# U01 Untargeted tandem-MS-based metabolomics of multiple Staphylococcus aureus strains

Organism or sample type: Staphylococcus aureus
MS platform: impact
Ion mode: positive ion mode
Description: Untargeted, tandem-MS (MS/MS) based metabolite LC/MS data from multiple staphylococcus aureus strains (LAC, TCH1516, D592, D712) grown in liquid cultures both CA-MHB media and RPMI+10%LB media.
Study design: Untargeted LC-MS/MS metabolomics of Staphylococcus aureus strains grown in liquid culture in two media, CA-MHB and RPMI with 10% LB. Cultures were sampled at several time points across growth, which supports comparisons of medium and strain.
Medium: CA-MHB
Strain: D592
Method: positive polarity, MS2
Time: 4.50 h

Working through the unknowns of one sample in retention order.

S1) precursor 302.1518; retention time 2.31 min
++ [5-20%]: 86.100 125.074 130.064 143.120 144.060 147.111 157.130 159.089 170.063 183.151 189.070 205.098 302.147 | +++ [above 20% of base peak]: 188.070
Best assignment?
Ion C16H20N3O3+, likely [M+H]+ of C16H19N3O3; structure open. This scan alone may not settle the call. Confidence 0.74.
Peak formulas, by exact mass: m/z 130.064 C9H8N+; m/z 147.111 C6H15N2O2+; m/z 188.070 C11H10NO2+; m/z 302.147 C16H20N3O3+ (precursor)
Chance of each structure for C16H19N3O3 [M+H]+: 15% prolyltryptophan, O=C(O)C(Cc1c[nH]c2ccccc12)NC(=O)C1CCCN1; 85% something else

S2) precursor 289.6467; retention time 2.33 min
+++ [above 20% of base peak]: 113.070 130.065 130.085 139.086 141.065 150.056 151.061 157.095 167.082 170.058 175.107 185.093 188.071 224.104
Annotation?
No annotation.

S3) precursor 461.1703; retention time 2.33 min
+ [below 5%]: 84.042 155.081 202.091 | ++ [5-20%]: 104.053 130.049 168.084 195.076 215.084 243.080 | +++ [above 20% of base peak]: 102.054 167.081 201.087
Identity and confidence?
Tentative composition C18H29N4O8S+. Confidence 0.85.
Peak formulas, by exact mass: m/z 102.054 C4H8NO2+; m/z 104.053 C4H10NS+; m/z 130.049 C5H8NO3+; m/z 155.081 C7H11N2O2+; m/z 167.081 C8H11N2O2+; m/z 195.076 C9H11N2O3+; m/z 201.087 C8H13N2O4+

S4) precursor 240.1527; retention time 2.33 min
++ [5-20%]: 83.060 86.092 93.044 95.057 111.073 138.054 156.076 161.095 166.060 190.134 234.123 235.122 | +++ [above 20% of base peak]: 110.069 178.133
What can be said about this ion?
Low-mass fragments fit 83.060 C4H7N2+. Ranked ion formulas (unconfirmed): C12H22N3S+ 0.08.

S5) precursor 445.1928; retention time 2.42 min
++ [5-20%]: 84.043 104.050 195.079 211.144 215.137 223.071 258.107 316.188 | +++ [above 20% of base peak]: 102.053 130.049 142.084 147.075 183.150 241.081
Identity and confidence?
Low-mass fragments fit 147.075 C5H11N2O3+, 130.049 C5H8NO3+, 102.053 C4H8NO2+.

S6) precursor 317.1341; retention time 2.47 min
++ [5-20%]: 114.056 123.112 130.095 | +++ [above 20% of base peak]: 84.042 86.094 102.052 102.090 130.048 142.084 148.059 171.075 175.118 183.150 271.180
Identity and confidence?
Ion C13H21N2O7+, likely [M+H]+ of C13H20N2O7; structure open. Likely class: Carboxylic acids and derivatives. Confidence 0.82.
Peak formulas, by exact mass: m/z 102.090 C5H12NO+; m/z 130.048 C5H8NO3+; m/z 142.084 C7H12NO2+; m/z 148.059 C5H10NO4+; m/z 171.075 C7H11N2O3+

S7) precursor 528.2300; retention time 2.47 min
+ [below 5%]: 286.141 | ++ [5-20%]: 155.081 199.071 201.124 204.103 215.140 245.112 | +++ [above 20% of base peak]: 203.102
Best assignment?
Tentative composition C22H34N5O10+. Confidence 0.73.
Peak formulas, by exact mass: m/z 155.081 C7H11N2O2+; m/z 199.071 C8H11N2O4+; m/z 203.102 C8H15N2O4+; m/z 245.112 C10H17N2O5+; m/z 286.141 C17H20NO3+

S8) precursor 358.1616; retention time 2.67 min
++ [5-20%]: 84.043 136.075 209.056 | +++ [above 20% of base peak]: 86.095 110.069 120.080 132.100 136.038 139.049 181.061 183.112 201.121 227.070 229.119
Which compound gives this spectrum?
Tentative composition C15H24N3O7+. This scan alone may not settle the call. Confidence 0.75.
Peak formulas, by exact mass: m/z 84.043 C4H6NO+; m/z 86.095 C5H12N+; m/z 110.069 C5H8N3+; m/z 120.080 C8H10N+; m/z 132.100 C6H14NO2+; m/z 136.038 C7H6NO2+; m/z 136.075 C8H10NO+; m/z 139.049 C6H7N2O2+; m/z 181.061 C8H9N2O3+; m/z 183.112 C9H15N2O2+; m/z 201.121 C9H17N2O3+; m/z 209.056 C9H9N2O4+; m/z 227.070 C14H11O3+

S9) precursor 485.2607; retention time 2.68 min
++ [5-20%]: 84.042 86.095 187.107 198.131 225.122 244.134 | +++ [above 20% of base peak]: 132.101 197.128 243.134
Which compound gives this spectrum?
Tentative composition C22H37N4O8+. Confidence 0.90.
Peak formulas, by exact mass: m/z 86.095 C5H12N+; m/z 132.101 C6H14NO2+; m/z 187.107 C8H15N2O3+; m/z 197.128 C10H17N2O2+; m/z 225.122 C11H17N2O3+; m/z 243.134 C11H19N2O4+

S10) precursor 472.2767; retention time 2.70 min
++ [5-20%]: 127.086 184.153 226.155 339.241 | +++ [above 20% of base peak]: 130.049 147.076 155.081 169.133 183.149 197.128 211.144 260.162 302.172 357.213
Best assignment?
Ion C21H38N5O7+, likely [M+H]+ of C21H37N5O7; structure open. Likely class: Polypeptides. Confidence 0.80.
Peak formulas, by exact mass: m/z 127.086 C6H11N2O+; m/z 130.049 C5H8NO3+; m/z 147.076 C5H11N2O3+; m/z 155.081 C7H11N2O2+; m/z 169.133 C9H17N2O+; m/z 183.149 C10H19N2O+; m/z 197.128 C10H17N2O2+; m/z 211.144 C11H19N2O2+; m/z 260.162 C16H22NO2+; m/z 302.172 C18H24NO3+

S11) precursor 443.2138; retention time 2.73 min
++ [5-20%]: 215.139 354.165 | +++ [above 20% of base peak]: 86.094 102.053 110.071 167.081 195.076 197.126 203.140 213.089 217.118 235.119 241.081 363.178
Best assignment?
Tentative composition C19H31N4O8+. Confidence 0.80.
Peak formulas, by exact mass: m/z 110.071 C5H8N3+; m/z 167.081 C8H11N2O2+; m/z 195.076 C9H11N2O3+; m/z 197.126 C10H17N2O2+; m/z 213.089 C14H13O2+; m/z 215.139 C10H19N2O3+; m/z 217.118 C9H17N2O4+; m/z 235.119 C16H15N2+; m/z 241.081 C10H13N2O5+; m/z 354.165 C16H24N3O6+ (loss of C3H7NO2)

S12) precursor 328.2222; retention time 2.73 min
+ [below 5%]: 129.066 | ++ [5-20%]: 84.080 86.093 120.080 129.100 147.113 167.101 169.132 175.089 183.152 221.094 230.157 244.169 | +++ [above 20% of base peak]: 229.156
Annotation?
Ion C16H30N3O4+, likely [M+H]+ of C16H29N3O4; structure open. Likely class: Carboxylic acids and derivatives. Confidence 0.87.
Peak formulas, by exact mass: m/z 84.080 C5H10N+; m/z 120.080 C8H10N+; m/z 129.066 C5H9N2O2+; m/z 147.113 C6H15N2O2+; m/z 167.101 C5H15N2O4+; m/z 169.132 C9H17N2O+
Chance of each structure for C16H29N3O4 [M+H]+: 29% CCC(C)C(NC(=O)C1CCCN1C(=O)C(N)C(C)C)C(=O)O; 19% Diprotin B, CC(C)CC(NC(=O)C1CCCN1C(=O)C(N)C(C)C)C(=O)O; 52% something else

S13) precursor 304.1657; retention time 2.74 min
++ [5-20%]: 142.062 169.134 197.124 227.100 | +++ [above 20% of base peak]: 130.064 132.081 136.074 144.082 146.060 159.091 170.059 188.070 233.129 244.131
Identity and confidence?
[M+H]+ of C16H21N3O3; a weak lead is Val-trp, CC(C)C(N)C(=O)NC(Cc1c[nH]c2ccccc12)C(=O)O or something close to it. Likely class: Carboxylic acids and derivatives. Confidence 0.56.
Peak formulas, by exact mass: m/z 130.064 C9H8N+; m/z 132.081 C9H10N+; m/z 136.074 C8H10NO+; m/z 146.060 C9H8NO+; m/z 159.091 C10H11N2+; m/z 170.059 C11H8NO+; m/z 188.070 C11H10NO2+; m/z 244.131 C15H18NO2+ (loss of CH4N2O)
Chance of each structure for C16H21N3O3 [M+H]+: 56% Val-trp, CC(C)C(N)C(=O)NC(Cc1c[nH]c2ccccc12)C(=O)O; 7% 2-(2-aminopentanoylamino)-3-(1H-indol-3-yl)propanoic acid, CCCC(N)C(=O)NC(Cc1c[nH]c2ccccc12)C(=O)O; 4% tryptophylvaline, CC(C)C(NC(=O)C(N)Cc1c[nH]c2ccccc12)C(=O)O; 33% something else

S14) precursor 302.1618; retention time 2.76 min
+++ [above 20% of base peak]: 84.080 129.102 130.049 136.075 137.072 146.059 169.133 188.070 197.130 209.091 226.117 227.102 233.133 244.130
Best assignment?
Low-mass fragments fit 130.049 C5H8NO3+, 84.080 C5H10N+.

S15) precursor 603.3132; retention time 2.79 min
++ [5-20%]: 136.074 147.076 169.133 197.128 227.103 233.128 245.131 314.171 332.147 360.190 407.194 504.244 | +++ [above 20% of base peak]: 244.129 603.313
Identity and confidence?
Likely CC(C)C(N)C(=O)N1CCCC1C(=O)NC(Cc1ccc(O)cc1)C(=O)N1CCCC1C(=O)NC(CCC(N)=O)C(=O)O or a close isomer (C29H42N6O8, [M+H]+). Likely class: Polypeptides. Confidence 0.77.
Peak formulas, by exact mass: m/z 136.074 C8H10NO+; m/z 147.076 C5H11N2O3+; m/z 169.133 C9H17N2O+; m/z 197.128 C10H17N2O2+; m/z 233.128 C13H17N2O2+; m/z 244.129 C10H18N3O4+; m/z 332.147 C18H22NO5+; m/z 360.190 C19H26N3O4+; m/z 407.194 C24H27N2O4+; m/z 603.313 C29H43N6O8+ (precursor)
Chance of each structure for C29H42N6O8 [M+H]+: 77% CC(C)C(N)C(=O)N1CCCC1C(=O)NC(Cc1ccc(O)cc1)C(=O)N1CCCC1C(=O)NC(CCC(N)=O)C(=O)O; 23% something else

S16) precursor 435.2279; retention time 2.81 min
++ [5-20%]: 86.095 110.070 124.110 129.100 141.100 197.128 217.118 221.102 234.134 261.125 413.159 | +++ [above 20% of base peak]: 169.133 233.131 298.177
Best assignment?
Low-mass fragments fit 86.095 C5H12N+.

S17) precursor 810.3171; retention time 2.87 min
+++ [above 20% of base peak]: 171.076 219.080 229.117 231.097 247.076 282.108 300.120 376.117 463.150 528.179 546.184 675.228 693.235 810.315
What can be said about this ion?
Tentative composition C31H52N7O16S+. Confidence 0.66.
Peak formulas, by exact mass: m/z 171.076 C7H11N2O3+; m/z 810.315 C31H52N7O16S+ (precursor)
Chance of each structure for C31H51N7O16S [M+H]+: 12% CSCCC(NC(=O)C(N)CC(=O)O)C(=O)NC(CCC(=O)O)C(=O)NC(CO)C(=O)NC(C(=O)NC(CCC(=O)O)C(=O)NC(C(=O)O)C(C)C)C(C)O (in silico); 88% something else

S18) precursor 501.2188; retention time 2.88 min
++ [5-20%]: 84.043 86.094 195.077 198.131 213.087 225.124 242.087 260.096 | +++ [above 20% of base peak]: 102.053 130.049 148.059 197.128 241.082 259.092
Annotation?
Ion C21H33N4O10+, likely [M+H]+ of C21H32N4O10; structure open. Confidence 0.89.
Peak formulas, by exact mass: m/z 86.094 C5H12N+; m/z 130.049 C5H8NO3+; m/z 148.059 C5H10NO4+; m/z 195.077 C9H11N2O3+; m/z 197.128 C10H17N2O2+; m/z 213.087 C9H13N2O4+; m/z 241.082 C10H13N2O5+; m/z 259.092 C10H15N2O6+
Chance of each structure for C21H32N4O10 [M+H]+: 8% CC(C)CC(NC(=O)C1CCC(=O)N1)C(=O)NC(CCC(=O)O)C(=O)NC(CCC(=O)O)C(=O)O (in silico); 7% CCC(C)C(NC(=O)C1CCC(=O)N1)C(=O)NC(CCC(=O)O)C(=O)NC(CCC(=O)O)C(=O)O (in silico); 85% something else

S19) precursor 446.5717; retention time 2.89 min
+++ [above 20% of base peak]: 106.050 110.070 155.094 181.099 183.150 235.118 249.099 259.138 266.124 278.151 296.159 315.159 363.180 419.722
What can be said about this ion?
Not annotated.

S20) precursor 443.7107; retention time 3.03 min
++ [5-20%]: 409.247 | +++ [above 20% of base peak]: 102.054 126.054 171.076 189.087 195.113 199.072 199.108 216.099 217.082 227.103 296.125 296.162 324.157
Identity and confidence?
Low-mass fragments fit 102.054 C4H8NO2+.

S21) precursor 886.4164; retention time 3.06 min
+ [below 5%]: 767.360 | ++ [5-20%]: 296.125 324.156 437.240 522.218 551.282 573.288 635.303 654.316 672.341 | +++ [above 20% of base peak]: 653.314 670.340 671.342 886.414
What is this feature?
Ion C37H60N9O16+, likely [M+H]+ of C37H59N9O16; structure open. Confidence 0.80.

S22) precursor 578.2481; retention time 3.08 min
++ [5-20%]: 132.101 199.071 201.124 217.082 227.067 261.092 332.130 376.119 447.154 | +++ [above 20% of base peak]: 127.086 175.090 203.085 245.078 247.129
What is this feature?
Ion C23H40N5O10S+, likely [M+H]+ of C23H39N5O10S; structure open. Confidence 0.98.
Peak formulas, by exact mass: m/z 127.086 C6H11N2O+; m/z 132.101 C6H14NO2+; m/z 199.071 C8H11N2O4+; m/z 203.085 C16H11+; m/z 217.082 C8H13N2O5+; m/z 376.119 C15H22NO10+

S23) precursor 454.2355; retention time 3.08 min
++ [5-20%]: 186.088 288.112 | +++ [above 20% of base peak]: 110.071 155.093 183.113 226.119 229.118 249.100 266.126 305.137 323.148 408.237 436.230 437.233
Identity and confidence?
Not annotated.

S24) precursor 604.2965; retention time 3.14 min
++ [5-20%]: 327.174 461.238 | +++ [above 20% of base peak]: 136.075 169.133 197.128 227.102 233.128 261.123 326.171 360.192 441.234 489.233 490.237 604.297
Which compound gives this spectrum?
Likely beta-casochemotide-1, CC(C)C(NC(=O)C1CCCN1C(=O)C(N)Cc1ccc(O)cc1)C(=O)NC(CCC(=O)O)C(=O)N1CCCC1C(=O)O or a close isomer (C29H41N5O9, [M+H]+). Confidence 0.74.
Peak formulas, by exact mass: m/z 136.075 C8H10NO+; m/z 169.133 C9H17N2O+; m/z 197.128 C10H17N2O2+; m/z 227.102 C10H15N2O4+; m/z 233.128 C13H17N2O2+; m/z 604.297 C29H42N5O9+ (precursor)
Chance of each structure for C29H41N5O9 [M+H]+: 74% beta-casochemotide-1, CC(C)C(NC(=O)C1CCCN1C(=O)C(N)Cc1ccc(O)cc1)C(=O)NC(CCC(=O)O)C(=O)N1CCCC1C(=O)O; 26% something else

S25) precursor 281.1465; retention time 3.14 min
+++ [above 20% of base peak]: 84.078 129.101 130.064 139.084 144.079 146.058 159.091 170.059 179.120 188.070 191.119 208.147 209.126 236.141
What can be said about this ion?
Not annotated.

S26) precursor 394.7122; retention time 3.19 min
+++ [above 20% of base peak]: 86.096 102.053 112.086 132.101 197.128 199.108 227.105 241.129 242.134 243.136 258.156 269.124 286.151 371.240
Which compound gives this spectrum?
Low-mass fragments fit 102.053 C4H8NO2+, 86.096 C5H12N+.

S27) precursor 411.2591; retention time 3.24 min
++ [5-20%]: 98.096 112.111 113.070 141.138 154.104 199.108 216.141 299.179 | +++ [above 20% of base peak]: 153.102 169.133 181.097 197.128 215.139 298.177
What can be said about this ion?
Ion C20H35N4O5+, likely [M+H]+ of C20H34N4O5; structure open. Confidence 0.87.
Peak formulas, by exact mass: m/z 98.096 C6H12N+; m/z 112.111 C7H14N+; m/z 113.070 C5H9N2O+; m/z 141.138 C8H17N2+; m/z 153.102 C8H13N2O+; m/z 169.133 C9H17N2O+; m/z 181.097 C9H13N2O2+; m/z 197.128 C10H17N2O2+; m/z 199.108 C9H15N2O3+; m/z 215.139 C10H19N2O3+; m/z 298.177 C19H24NO2+

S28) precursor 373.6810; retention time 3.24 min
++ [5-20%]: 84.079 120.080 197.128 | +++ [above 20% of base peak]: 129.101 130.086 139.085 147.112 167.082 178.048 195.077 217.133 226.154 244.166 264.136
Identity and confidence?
Low-mass fragments fit 130.086 C6H12NO2+, 120.080 C8H10N+, 84.079 C5H10N+.

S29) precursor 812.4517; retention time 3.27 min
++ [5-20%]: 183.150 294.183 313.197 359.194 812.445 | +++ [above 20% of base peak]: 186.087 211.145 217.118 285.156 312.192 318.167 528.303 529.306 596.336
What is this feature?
Ion C36H62N9O12+, likely [M+H]+ of C36H61N9O12; structure open. Confidence 0.80.
Peak formulas, by exact mass: m/z 211.145 C16H19+; m/z 294.183 C20H24NO+; m/z 812.445 C36H62N9O12+ (precursor)
